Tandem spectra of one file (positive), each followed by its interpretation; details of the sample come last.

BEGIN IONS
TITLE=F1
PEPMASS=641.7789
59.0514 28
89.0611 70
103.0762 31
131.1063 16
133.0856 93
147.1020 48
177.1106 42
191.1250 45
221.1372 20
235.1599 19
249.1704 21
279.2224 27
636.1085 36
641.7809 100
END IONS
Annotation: Small ions: 89.0611 C4H9O2+. RT = 359 s

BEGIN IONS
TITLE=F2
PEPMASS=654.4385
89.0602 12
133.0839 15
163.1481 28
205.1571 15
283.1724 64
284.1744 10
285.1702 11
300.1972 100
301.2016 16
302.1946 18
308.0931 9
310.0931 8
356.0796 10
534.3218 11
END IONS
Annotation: Small ions: 89.0602 C4H9O2+. RT = 350 s

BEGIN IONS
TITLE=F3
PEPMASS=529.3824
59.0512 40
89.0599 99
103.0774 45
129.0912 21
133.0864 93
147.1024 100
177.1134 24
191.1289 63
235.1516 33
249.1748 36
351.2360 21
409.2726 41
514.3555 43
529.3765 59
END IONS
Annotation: Small ions: 89.0599 C4H9O2+. RT = 356 s

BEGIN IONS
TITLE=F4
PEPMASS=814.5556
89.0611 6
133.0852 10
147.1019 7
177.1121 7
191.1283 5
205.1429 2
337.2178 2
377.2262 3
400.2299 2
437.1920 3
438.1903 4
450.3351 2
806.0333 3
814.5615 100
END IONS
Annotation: Small ions: 89.0611 C4H9O2+. RT = 361 s

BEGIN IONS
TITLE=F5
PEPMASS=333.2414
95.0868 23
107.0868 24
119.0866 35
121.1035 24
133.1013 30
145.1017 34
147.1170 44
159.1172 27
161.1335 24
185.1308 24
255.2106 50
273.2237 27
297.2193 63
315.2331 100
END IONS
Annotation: Likely formula C21H32O3 ([M+H]+, ion C21H33O3+). (p = 0.85). RT = 350 s.
Chance of each structure for C21H32O3 [M+H]+: Alfaxalone, CC(=O)C1CCC2C3CCC4CC(O)CCC4(C)C3C(=O)CC12C, p=0.24; CC(=O)C1CCC2C3CCC4CCC(O)CC4(C)C3C(=O)CC12C, p=0.06; CC(=O)C1CCC2C3CCC4CCCC(O)C4(C)C3C(=O)CC12C, p=0.05; CC(=O)C1CCC2C3CCC4CC(O)C(=O)CC4(C)C3CCC12C, p=0.05; CC(=O)C1CCC2(C)C(CCC3C4CCC(=O)OC4(C)CCC32)C1 (in silico), p=0.03; something else, p=0.57
Annotated peaks: 315.2331 = C21H31O2+ (loss of H2O); 273.2237 = C19H29O+ (loss of C2H4O2); 255.2106 = C19H27+ (loss of C2H6O3); 161.1335 = C12H17+ (loss of C9H16O3); 159.1172 = C12H15+ (loss of C9H18O3); 147.1170 = C11H15+ (loss of C10H18O3); 145.1017 = C11H13+ (loss of C10H20O3); 133.1013 = C10H13+; 119.0866 = C9H11+; 107.0868 = C8H11+; 95.0868 = C7H11+

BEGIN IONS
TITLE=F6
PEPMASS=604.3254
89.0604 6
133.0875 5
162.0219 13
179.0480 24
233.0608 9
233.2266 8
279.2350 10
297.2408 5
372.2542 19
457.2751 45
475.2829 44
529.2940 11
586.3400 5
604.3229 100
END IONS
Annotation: Tentative formulas, best first: C31H51NNaO7S+ (score 0.11, explains 96%). Small ions: 89.0604 C4H9O2+. RT = 354 s

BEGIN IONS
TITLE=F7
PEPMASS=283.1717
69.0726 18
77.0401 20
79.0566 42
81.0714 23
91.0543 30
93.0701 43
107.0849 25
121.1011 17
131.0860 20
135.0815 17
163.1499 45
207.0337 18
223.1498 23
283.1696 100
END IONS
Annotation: Small ions: 163.1499 C12H19+, 131.0860 C10H11+, 93.0701 C7H9+, 81.0714 C6H9+, 77.0401 C6H5+. RT = 350 s

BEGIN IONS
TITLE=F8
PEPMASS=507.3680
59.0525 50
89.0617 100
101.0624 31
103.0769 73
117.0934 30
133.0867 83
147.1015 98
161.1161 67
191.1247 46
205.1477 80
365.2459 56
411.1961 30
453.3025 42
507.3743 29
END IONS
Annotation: Best ion formula, uncertain: C30H51O6+. Much of the strong signal is not assigned to this ion. RT = 355 s

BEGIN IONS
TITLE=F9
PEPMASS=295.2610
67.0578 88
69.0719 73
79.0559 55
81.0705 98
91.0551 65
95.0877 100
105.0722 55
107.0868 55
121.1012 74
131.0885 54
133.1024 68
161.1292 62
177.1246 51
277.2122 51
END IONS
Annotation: Ion formula C19H35O2+; adduct and structure open. Much of the strong signal is not assigned to this ion. RT = 360 s

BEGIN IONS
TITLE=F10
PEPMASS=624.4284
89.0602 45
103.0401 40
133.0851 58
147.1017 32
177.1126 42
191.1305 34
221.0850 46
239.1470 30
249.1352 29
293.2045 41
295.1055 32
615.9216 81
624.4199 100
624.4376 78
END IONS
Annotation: Small ions: 89.0602 C4H9O2+. RT = 346 s

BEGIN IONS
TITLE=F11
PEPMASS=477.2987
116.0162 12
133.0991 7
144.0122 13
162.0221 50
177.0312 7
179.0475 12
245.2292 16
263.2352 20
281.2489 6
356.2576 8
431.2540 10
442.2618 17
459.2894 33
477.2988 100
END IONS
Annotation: Likely formula C23H44N2O6S ([M+H]+, ion C23H45N2O6S+). Class: Carboxylic acids and derivatives. (p = 0.86). RT = 358 s.
Chance of each structure for C23H44N2O6S [M+H]+: CCCCCCCCC(O)C(CCCCCCCC(=O)O)SCC(N)C(=O)NCC(=O)O (in silico), p=0.14; something else, p=0.86
Annotated peaks: 477.2988 = C23H45N2O6S+ (precursor); 459.2894 = C23H43N2O5S+ (loss of H2O); 442.2618 = C23H40NO5S+ (loss of H2O + NH3); 281.2489 = C18H33O2+ (loss of C5H12N2O4S); 263.2352 = C13H31N2O3+; 177.0312 = C8H5N2O3+; 162.0221 = C5H8NO3S+; 144.0122 = C5H6NO2S+; 133.0991 = C5H13N2O2+; 116.0162 = C4H6NOS+

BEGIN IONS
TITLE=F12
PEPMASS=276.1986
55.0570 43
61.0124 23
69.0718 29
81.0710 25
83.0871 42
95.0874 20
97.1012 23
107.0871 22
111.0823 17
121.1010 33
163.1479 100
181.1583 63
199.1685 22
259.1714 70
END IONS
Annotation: Small ions: 111.0823 C7H11O+, 107.0871 C8H11+, 97.1012 C7H13+, 95.0874 C7H11+, 83.0871 C6H11+, 81.0710 C6H9+. RT = 348 s

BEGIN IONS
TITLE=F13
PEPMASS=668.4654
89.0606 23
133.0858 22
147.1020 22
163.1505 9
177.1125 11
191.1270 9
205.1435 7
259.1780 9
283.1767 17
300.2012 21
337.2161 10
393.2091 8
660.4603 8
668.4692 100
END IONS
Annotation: Small ions: 89.0606 C4H9O2+. RT = 349 s

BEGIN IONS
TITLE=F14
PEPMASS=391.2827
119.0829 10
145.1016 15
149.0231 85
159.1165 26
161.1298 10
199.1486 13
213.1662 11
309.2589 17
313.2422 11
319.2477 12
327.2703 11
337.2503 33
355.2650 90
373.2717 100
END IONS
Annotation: Ion formula C24H39O4+; adduct and structure open. Class: Steroids and steroid derivatives. (p = 1.00). RT = 348 s.
Annotated peaks: 355.2650 = C24H35O2+ (loss of 2 H2O); 327.2703 = C23H35O+ (loss of CH2O2 + H2O); 309.2589 = C23H33+ (loss of CH6O4); 213.1662 = C16H21+ (loss of C8H18O4); 199.1486 = C15H19+ (loss of C9H20O4); 159.1165 = C12H15+; 149.0231 = C8H5O3+; 145.1016 = C11H13+

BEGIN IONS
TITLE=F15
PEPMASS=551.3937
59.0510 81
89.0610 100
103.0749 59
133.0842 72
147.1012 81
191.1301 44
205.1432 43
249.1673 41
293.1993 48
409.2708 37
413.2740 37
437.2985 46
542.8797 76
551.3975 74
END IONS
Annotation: Small ions: 89.0610 C4H9O2+. RT = 346 s

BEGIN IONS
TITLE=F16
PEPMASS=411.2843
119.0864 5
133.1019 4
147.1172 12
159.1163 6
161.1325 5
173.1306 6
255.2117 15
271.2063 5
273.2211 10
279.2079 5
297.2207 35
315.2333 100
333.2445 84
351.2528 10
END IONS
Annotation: Tentative formulas, best first: C22H39N2O5+ (score 0.42, explains 97%). Small ions: 119.0864 C9H11+. RT = 351 s

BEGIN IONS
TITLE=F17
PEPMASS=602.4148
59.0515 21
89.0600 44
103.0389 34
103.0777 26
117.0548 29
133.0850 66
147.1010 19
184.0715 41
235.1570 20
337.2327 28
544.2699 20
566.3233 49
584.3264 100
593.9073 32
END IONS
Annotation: Small ions: 117.0548 C5H9O3+, 103.0389 C4H7O3+, 89.0600 C4H9O2+. RT = 347 s

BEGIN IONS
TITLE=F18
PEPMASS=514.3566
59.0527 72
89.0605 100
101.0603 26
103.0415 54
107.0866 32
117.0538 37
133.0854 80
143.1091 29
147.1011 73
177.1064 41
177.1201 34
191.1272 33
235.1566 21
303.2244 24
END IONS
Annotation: Best ion formula, uncertain: C24H52NO10+. (p = 0.53). RT = 361 s.
Annotated peaks: 235.1566 = C11H23O5+; 191.1272 = C9H19O4+; 147.1011 = C7H15O3+; 133.0854 = C6H13O3+; 117.0538 = C5H9O3+; 107.0866 = C8H11+; 101.0603 = C5H9O2+; 89.0605 = C4H9O2+

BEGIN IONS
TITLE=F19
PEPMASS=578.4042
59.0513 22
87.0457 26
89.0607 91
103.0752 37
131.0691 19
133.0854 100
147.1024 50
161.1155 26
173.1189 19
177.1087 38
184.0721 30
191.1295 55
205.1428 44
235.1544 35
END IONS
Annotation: Small ions: 89.0607 C4H9O2+, 87.0457 C4H7O2+. RT = 356 s

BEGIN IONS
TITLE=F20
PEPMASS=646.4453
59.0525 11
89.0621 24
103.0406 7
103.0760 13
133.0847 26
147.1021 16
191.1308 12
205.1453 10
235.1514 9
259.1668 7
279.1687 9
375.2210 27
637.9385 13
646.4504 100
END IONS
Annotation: No confident match or formula. RT = 347 s

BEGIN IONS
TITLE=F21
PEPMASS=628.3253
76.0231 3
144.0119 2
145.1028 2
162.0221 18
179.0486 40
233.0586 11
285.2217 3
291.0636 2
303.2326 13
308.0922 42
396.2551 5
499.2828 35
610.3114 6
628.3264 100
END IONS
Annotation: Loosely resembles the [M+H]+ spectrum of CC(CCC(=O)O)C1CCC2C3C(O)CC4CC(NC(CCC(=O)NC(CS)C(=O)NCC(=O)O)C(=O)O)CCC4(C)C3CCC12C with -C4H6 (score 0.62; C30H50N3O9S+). Tentative formulas, best first: C30H50N3O9S+ (score 0.12, explains 95%). Small ions: 145.1028 C11H13+. RT = 356 s

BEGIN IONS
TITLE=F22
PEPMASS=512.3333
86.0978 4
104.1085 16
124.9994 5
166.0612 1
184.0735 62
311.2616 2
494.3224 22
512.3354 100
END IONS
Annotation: Tentatively the lipid LPC 16:0;O (C24H50NO8P, [M+H]+). A better scan would help confirm this. (p = 0.92). RT = 350 s.
Annotated peaks: 512.3354 = C24H51NO8P+ (precursor); 494.3224 = C24H49NO7P+ (loss of H2O); 184.0735 = C5H15NO4P+; 124.9994 = C2H6O4P+; 104.1085 = C5H14NO+; 86.0978 = C5H12N+

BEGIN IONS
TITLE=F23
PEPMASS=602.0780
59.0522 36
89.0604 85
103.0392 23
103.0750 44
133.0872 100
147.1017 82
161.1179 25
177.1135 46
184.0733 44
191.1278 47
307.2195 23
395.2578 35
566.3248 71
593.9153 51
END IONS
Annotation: Small ions: 103.0392 C4H7O3+, 89.0604 C4H9O2+. RT = 354 s

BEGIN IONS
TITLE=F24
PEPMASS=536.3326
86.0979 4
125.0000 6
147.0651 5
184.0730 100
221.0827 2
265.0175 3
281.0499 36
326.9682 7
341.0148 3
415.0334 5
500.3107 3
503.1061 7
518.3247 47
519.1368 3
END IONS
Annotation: Likely formula C26H50NO8P ([M+H]+, ion C26H51NO8P+). Class: Glycerophospholipids. (p = 0.92). RT = 360 s.
Annotated peaks: 518.3247 = C26H49NO7P+ (loss of H2O); 184.0730 = C5H15NO4P+; 147.0651 = C6H11O4+; 125.0000 = C2H6O4P+

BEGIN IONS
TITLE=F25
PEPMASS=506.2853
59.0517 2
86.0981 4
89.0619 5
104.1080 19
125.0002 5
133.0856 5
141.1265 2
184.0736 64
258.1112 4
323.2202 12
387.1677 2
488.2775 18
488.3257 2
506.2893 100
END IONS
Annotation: Tentatively the lipid PC 16:1;O (C24H46NO9P, [M+H-H2O]+). (p = 0.73). RT = 352 s.
Annotated peaks: 506.2893 = C24H45NO8P+ (precursor); 488.2775 = C24H43NO7P+ (loss of H2O); 258.1112 = C8H21NO6P+; 184.0736 = C5H15NO4P+; 133.0856 = C6H13O3+; 125.0002 = C2H6O4P+; 104.1080 = C5H14NO+; 86.0981 = C5H12N+

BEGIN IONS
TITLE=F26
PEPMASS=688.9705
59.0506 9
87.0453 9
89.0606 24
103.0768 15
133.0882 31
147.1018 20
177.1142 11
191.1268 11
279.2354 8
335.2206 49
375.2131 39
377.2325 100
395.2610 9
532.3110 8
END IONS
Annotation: Small ions: 103.0768 C5H11O2+, 89.0606 C4H9O2+, 87.0453 C4H7O2+, 59.0506 C3H7O+. RT = 361 s

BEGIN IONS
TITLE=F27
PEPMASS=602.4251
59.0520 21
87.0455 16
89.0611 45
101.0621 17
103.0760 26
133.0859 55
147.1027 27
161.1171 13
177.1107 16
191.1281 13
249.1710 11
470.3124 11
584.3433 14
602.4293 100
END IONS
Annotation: Small ions: 89.0611 C4H9O2+, 87.0455 C4H7O2+. RT = 356 s

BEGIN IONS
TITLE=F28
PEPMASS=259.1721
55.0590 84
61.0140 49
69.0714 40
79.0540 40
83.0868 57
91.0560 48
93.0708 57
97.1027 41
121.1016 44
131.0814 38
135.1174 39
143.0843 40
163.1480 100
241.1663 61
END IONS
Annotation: Small ions: 135.1174 C10H15+, 97.1027 C7H13+, 93.0708 C7H9+, 83.0868 C6H11+, 69.0714 C5H9+. RT = 349 s

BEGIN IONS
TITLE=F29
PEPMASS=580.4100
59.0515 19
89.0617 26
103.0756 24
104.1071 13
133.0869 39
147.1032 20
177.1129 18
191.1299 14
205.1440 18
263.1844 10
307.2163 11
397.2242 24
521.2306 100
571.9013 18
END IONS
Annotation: Small ions: 104.1071 C5H14NO+. RT = 358 s

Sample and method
Sample origin: Homo sapiens
MS platform: Q-Tof Premier
Study design: Serum metabolomics of human samples analysed by LC-MS on a Q-Tof Premier.
This injection: method: Q-Tof Premier; material: serum
Study: serum metabolomics
Keywords: serum, metabolomics
Repository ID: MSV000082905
